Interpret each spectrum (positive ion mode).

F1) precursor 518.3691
57.0338(3) 69.0700(3) 81.0700(3) 83.0856(4)(C6H11+) 95.0855(7)(C7H11+) 97.1013(4) 109.1013(3) 117.0548(4) 121.1014(3) 135.1171(4) 149.1327(3) 159.0653(90)(C7H11O4+) 247.2424(4) 265.2529(10)(C18H33O+) 381.3001(100)(C23H41O4+) 441.3217(4)
Annotation: [M+NH4]+ of C27H48O8; a weak lead is 2,3-diacetyloxypropyl 9-acetyloxyoctadecanoate, CCCCCCCCCC(CCCCCCCC(=O)OCC(COC(C)=O)OC(C)=O)OC(C)=O or something close to it. (p = 0.52). Retention 1561 s.
Candidates for C27H48O8 [M+NH4]+, with the chance of each: 0.30 2,3-diacetyloxypropyl 12-acetyloxyoctadecanoate, CCCCCCC(CCCCCCCCCCC(=O)OCC(COC(C)=O)OC(C)=O)OC(C)=O | 0.07 1,3-diacetyloxypropan-2-yl 12-acetyloxyoctadecanoate, CCCCCCC(CCCCCCCCCCC(=O)OC(COC(C)=O)COC(C)=O)OC(C)=O | 0.06 CCCCCCCC(CCCCCCCCCC(=O)OCC(COC(C)=O)OC(C)=O)OC(C)=O | 0.04 2,3-diacetyloxypropyl 9-acetyloxyoctadecanoate, CCCCCCCCCC(CCCCCCCC(=O)OCC(COC(C)=O)OC(C)=O)OC(C)=O | 0.03 1,3-diacetyloxypropan-2-yl 10-acetyloxyoctadecanoate, CCCCCCCCC(CCCCCCCCC(=O)OC(COC(C)=O)COC(C)=O)OC(C)=O | 0.50 not listed

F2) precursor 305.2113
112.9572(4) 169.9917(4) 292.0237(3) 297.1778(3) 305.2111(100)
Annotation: Ion formula probably C19H29O3+. This scan alone may not settle the call. Retention 1549 s.

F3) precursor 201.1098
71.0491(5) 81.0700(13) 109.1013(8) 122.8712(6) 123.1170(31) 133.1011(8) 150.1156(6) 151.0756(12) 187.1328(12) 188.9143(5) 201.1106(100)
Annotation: Ion formula probably C8H18NaO4+. This spectrum alone may not be enough to confirm it. Retention 1550 s.

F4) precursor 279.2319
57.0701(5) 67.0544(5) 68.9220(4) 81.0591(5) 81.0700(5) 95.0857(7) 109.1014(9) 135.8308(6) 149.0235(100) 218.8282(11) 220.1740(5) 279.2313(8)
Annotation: Ion formula probably C18H31O2+. This scan alone may not settle the call. Some main peaks are unassigned, so the spectrum may be mixed. Retention 1537 s.

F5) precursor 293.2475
56.0342(6) 67.0544(34)(C5H7+) 69.0699(7)(C5H9+) 77.0556(6) 81.0699(86)(C6H9+) 83.0856(10)(C6H11+) 95.0856(100)(C7H11+) 96.8961(6) 97.0649(8)(C6H9O+) 98.9460(7) 101.0597(28)(C5H9O2+) 107.0855(16)(C8H11+) 109.1013(51)(C8H13+) 117.0708(6)(C9H9+) 121.1014(19)(C9H13+) 123.1169(36)(C9H15+) 131.0853(12)(C10H11+) 135.1169(23)(C10H15+) 137.1326(27)(C10H17+) 145.1015(7)(C11H13+) 147.1167(11)(C11H15+) 149.1324(11)(C11H17+) 151.1121(7)(C10H15O+) 151.1485(14)(C11H19+) 159.1169(10)(C12H15+) 161.1324(8)(C12H17+) 163.1120(12)(C11H15O+) 163.1482(11)(C12H19+) 173.1327(17) 177.1275(10)(C12H17O+) 177.1638(10)(C13H21+) 187.1485(13) 216.9783(26) 243.2104(27)(C18H27+ (CH6O2 lost)) 261.2213(25)(C18H29O+ (CH4O lost)) 293.2469(65)(precursor)
Annotation: A weak lead: FA 18:3 methyl ester, C19H32O2, [M+H]+. (p = 0.81). Retention 1560 s.

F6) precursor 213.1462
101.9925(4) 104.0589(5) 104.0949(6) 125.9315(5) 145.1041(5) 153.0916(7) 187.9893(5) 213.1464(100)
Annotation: The ion is C10H22NaO3+. Another ion of the same compound would help confirm this. Retention 1557 s.

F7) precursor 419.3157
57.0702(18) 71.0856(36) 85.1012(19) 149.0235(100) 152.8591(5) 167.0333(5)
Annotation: Tentative formulas, best first: C26H43O4+, score 0.89. The first would be C26H42O4 as [M+H]+. Under C26H43O4+: peaks explained: 167.0333 C8H7O4+, 149.0235 C8H5O3+, 85.1012 C6H13+, 71.0856 C5H11+, 57.0702 C4H9+. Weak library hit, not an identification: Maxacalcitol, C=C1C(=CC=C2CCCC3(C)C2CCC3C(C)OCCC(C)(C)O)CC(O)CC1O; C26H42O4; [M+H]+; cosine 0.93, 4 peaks. Retention 1550 s.

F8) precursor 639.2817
51.0428(4) 62.0371(4) 97.0186(4) 177.9833(5) 219.1296(13) 274.8765(5) 282.1378(5) 443.0301(5) 459.3662(6) 465.2275(21) 479.2438(7) 480.2532(8)(C32H34NO3+) 498.4821(5) 503.2419(17) 521.2527(11) 565.2442(100)(C33H33N4O5+ (C3H6O2 lost)) 580.2661(17) 607.2547(7)(C35H35N4O6+ (CH4O lost)) 639.2818(66)(precursor)
Annotation: Ion formula probably C36H39N4O7+. (p = 0.61). Retention 1552 s.

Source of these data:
Source given for the study: environmental samples
Preparation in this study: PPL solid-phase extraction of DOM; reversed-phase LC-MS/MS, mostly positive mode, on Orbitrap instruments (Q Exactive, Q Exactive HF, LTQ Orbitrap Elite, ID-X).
Run details: material: algae extract 45% in marine DOM; method: laboratory 24; extract: PPL solid-phase extraction
Title: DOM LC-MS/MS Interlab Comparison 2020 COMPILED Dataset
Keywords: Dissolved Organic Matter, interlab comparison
